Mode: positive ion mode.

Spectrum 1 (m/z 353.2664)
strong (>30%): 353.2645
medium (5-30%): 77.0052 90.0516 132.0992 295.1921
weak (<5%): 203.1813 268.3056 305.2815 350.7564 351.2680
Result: The ion is C19H38NaO4+. Another ion of the same compound would help confirm this. Retention time: 381 s.

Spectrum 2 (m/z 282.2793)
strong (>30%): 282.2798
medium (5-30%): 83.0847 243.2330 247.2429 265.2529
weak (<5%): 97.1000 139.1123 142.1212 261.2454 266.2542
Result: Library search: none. No confident formula. Mass differences fit NH3 to 265.2529. By mass alone: 97.1000 C7H13+, 83.0847 C6H11+. Retention time: 383 s.

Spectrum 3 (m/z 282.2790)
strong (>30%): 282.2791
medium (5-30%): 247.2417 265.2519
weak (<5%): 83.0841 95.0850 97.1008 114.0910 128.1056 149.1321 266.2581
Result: Ion C18H36NO+, likely [M+H]+ of C18H35NO; structure open. Retention time: 383 s.
Peak assignments: 83.0841 = C6H11+ (loss of C12H25NO); 95.0850 = C7H11+ (loss of C11H25NO); 97.1008 = C7H13+ (loss of C11H23NO); 114.0910 = C6H12NO+ (loss of C12H24); 128.1056 = C7H14NO+ (loss of C11H22); 149.1321 = C11H17+ (loss of C7H19NO); 247.2417 = C18H31+ (loss of H2O + NH3); 265.2519 = C18H33O+ (loss of NH3); 282.2791 = precursor

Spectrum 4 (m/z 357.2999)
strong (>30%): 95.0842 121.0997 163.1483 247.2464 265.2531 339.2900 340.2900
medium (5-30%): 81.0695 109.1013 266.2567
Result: The ion is C21H41O4+. Retention time: 385 s.

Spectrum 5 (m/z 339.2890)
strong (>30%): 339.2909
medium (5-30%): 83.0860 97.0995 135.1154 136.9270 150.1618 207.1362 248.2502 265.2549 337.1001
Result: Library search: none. No confident formula. By mass alone: 135.1154 C10H15+. Retention time: 386 s.

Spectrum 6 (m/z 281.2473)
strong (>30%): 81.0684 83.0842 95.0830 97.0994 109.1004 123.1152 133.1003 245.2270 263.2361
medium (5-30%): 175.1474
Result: The ion is C18H33O2+. A better scan would help confirm this. Retention time: 389 s.

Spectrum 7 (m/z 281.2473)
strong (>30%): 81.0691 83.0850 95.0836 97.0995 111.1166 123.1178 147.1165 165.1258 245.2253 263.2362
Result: The ion is C18H33O2+. Retention time: 390 s.

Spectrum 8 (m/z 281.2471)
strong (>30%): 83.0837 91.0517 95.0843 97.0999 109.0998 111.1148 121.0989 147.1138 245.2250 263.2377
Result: The ion is C18H33O2+. A better scan would help confirm this. Some main peaks are unassigned, so the spectrum may be mixed. Retention time: 391 s.

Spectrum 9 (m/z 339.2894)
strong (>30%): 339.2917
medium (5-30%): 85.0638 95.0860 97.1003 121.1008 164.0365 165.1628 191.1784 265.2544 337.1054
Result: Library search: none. No confident formula. By mass alone: 165.1628 C12H21+, 121.1008 C9H13+, 97.1003 C7H13+. Retention time: 393 s.

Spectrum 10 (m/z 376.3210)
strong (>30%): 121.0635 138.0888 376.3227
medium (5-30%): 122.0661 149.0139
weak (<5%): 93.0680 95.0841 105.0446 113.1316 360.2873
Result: The ion is C24H42NO2+. A better scan would help confirm this. Retention time: 393 s.
Peak assignments: 121.0635 = C8H9O+; 376.3227 = precursor

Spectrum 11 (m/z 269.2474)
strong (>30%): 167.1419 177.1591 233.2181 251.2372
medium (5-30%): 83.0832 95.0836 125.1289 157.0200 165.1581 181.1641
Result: The ion is C17H33O2+. Some main peaks are unassigned, so the spectrum may be mixed. Retention time: 399 s.

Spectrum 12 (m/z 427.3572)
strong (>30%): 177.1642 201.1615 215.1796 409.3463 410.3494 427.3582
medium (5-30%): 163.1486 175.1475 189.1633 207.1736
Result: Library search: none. No confident formula. Mass differences fit H2O to 409.3463. Retention time: 400 s.

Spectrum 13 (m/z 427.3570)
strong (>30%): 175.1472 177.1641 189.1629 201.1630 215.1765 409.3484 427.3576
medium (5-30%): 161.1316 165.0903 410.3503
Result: The ion is C29H47O2+. A better scan would help confirm this. Retention time: 401 s.

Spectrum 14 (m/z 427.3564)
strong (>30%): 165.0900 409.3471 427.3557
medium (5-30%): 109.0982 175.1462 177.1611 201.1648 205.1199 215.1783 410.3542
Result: Best ion formula, uncertain: C29H47O2+. Retention time: 402 s.
Possible structures for C29H46O2 [M+H]+ (probability): CC(C)=CCCC(C)=CCCC(C)CCCC1(C)CCc2c(C)c(O)c(C)c(C)c2O1, p=0.07; CC1(C)CCC2(O)CCC3(C)C(=CCC4C5(C)CCC(=O)C(C)(C)C5CCC43C)C2C1, p=0.07; something else, p=0.86
Peak assignments: 165.0900 = C10H13O2+; 215.1783 = C16H23+; 410.3542 = C29H46O+•; 427.3557 = precursor

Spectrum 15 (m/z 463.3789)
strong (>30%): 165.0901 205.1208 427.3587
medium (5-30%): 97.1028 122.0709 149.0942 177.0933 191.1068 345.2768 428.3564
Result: The ion is C29H51O4+. A better scan would help confirm this. Retention time: 402 s.

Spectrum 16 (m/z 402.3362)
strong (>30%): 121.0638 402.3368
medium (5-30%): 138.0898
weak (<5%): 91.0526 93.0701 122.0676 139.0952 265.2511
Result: Ion C26H44NO2+, likely [M+H]+ of C26H43NO2; structure open. A better scan would help confirm this. Retention time: 403 s.
Peak assignments: 93.0701 = C7H9+; 121.0638 = C8H9O+; 138.0898 = C8H12NO+; 402.3368 = precursor

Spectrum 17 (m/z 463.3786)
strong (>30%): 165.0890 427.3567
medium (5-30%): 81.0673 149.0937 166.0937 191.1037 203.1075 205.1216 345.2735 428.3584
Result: The ion is C29H51O4+. A better scan would help confirm this. Some main peaks are unassigned, so the spectrum may be mixed. Retention time: 403 s.

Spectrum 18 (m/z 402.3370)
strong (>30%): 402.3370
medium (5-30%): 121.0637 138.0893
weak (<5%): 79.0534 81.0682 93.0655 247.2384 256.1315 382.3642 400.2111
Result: The ion is C26H44NO2+. Retention time: 404 s.

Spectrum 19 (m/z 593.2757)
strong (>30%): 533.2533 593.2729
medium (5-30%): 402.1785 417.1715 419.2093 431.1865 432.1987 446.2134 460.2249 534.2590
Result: Best ion formula, uncertain: C35H37N4O5+. Class: Tetrapyrroles and derivatives. Retention time: 405 s.
Peak assignments: 402.1785 = C24H24N3O3+ (loss of C11H13NO2); 417.1715 = C29H23NO2+•; 419.2093 = C29H27N2O+ (loss of C6H10N2O4); 460.2249 = C32H30NO2+ (loss of C3H7N3O3); 533.2533 = C33H33N4O3+ (loss of C2H4O2); 593.2729 = precursor

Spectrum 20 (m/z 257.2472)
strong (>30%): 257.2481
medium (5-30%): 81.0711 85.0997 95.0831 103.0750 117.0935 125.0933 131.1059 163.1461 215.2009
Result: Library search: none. No confident formula. By mass alone: 103.0750 C5H11O2+. Retention time: 411 s.

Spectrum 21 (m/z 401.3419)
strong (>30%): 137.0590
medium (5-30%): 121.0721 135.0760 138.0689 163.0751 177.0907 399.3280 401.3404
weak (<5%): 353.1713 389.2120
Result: Ion C27H45O2+, likely [M+H]+ of C27H44O2; structure open. Retention time: 411 s.
Possible structures for C27H44O2 [M+H]+ (probability): 2,8-dimethyl-2-(4,8,12-trimethyltridecyl)chromen-6-ol, Cc1cc(O)cc2c1OC(C)(CCCC(C)CCCC(C)CCCC(C)C)C=C2, p=0.14; CC(=CCCC(C)CCCC1(C)CCc2cc(O)cc(C)c2O1)CCCC(C)C, p=0.09; CC(=CCCC1(C)CCc2cc(O)cc(C)c2O1)CCCC(C)CCCC(C)C, p=0.07; CC(C)=CCCC(C)CCCC(C)CCCC1(C)CCc2cc(O)cc(C)c2O1, p=0.07; something else, p=0.63
Peak assignments: 137.0590 = C8H9O2+; 163.0751 = C10H11O2+; 177.0907 = C11H13O2+; 401.3404 = precursor

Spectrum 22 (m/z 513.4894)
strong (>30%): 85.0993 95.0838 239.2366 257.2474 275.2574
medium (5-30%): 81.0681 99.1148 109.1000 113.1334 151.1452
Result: Best ion formula, uncertain: C32H65O4+. A better scan would help confirm this. Retention time: 413 s.
Peak assignments: 109.1000 = C8H13+; 239.2366 = C16H31O+; 257.2474 = C16H33O2+; 275.2574 = C16H35O3+

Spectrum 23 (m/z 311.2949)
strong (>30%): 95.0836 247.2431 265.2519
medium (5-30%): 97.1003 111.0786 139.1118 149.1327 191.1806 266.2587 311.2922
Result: The ion is C20H39O2+. Retention time: 414 s.

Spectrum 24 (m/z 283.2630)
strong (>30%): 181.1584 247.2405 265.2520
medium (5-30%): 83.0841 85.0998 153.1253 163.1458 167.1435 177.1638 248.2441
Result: The ion is C18H35O2+. Class: Fatty Acyls. A better scan would help confirm this. Retention time: 420 s.
Peak assignments: 85.0998 = C6H13+ (loss of C12H22O2); 181.1584 = C12H21O+ (loss of C6H14O); 247.2405 = C18H31+ (loss of 2 H2O); 265.2520 = C18H33O+ (loss of H2O)

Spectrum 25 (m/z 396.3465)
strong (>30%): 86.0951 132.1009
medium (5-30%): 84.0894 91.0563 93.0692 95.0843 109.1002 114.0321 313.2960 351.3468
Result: Probably FA 18:1 amide of leucine, C24H45NO3, as [M+H]+. Retention time: 421 s.
Peak assignments: 86.0951 = C5H12N+; 93.0692 = C7H9+; 95.0843 = C7H11+; 109.1002 = C8H13+; 132.1009 = C6H14NO2+

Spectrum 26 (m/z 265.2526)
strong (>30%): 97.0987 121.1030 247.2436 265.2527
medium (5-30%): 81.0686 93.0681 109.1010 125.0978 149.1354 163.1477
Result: The ion is C18H33O+. Retention time: 422 s.

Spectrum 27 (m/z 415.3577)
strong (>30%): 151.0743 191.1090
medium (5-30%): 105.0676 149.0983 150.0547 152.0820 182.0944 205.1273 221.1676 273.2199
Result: Best ion formula, uncertain: C28H47O2+. Class: Prenol lipids. Retention time: 430 s.
Possible structures for C28H46O2 [M+H]+ (probability): CC(C)=CCCC(C)CCCC(C)CCCC1(C)CCc2cc(O)c(C)c(C)c2O1, p=0.09; CC(=CCCC1(C)CCc2cc(O)c(C)c(C)c2O1)CCCC(C)CCCC(C)C, p=0.09; CC(=CCCC(C)CCCC1(C)CCc2cc(O)c(C)c(C)c2O1)CCCC(C)C, p=0.06; CC(=CCCC1(C)CCc2c(C)c(O)cc(C)c2O1)CCCC(C)CCCC(C)C, p=0.06; CC(=CCCC(C)CCCC1(C)CCc2c(C)c(O)cc(C)c2O1)CCCC(C)C, p=0.05; something else, p=0.65
Peak assignments: 151.0743 = C9H11O2+; 273.2199 = C19H29O+ (loss of C9H18O)

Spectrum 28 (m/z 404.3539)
strong (>30%): 121.0637 404.3532
medium (5-30%): 109.1032 122.0684 123.0667 138.0880 174.0552 291.0919 297.2567 321.2793
Result: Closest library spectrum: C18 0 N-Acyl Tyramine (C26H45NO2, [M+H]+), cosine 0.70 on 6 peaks; too weak to name it. No confident formula. Retention time: 435 s.

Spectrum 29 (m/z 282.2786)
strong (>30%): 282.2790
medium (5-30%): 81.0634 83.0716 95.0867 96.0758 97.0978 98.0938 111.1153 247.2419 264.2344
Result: Best ion formula, uncertain: C18H36NO+. Retention time: 438 s.

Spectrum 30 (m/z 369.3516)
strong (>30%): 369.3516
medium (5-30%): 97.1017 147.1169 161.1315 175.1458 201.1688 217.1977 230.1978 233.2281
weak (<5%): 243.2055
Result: [M+H-H2O]+ of C27H46O; a weak lead is Cholesterol, CC(C)CCCC(C)C1CCC2C3CC=C4CC(O)CCC4(C)C3CCC12C or something close to it. Retention time: 443 s.

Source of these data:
Organism: Homo sapiens
Mass spectrometer: maXis
Material: feces
Method: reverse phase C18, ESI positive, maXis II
Clinical group: healthy
Extract: methanol-water (1:1)
Project: twin study
